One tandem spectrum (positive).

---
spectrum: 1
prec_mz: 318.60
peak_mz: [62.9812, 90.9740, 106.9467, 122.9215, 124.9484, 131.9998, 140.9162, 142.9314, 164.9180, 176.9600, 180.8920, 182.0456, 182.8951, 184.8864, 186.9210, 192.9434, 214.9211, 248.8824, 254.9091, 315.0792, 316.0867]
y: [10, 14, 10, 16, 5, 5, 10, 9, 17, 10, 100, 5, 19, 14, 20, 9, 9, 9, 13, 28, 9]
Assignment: Reads as inorganic or metal-containing ion. Estimated probability 0.80. Elutes at 97 s.

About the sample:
Organism listed for the study: Water
Material: river water passive sampler extract
Method: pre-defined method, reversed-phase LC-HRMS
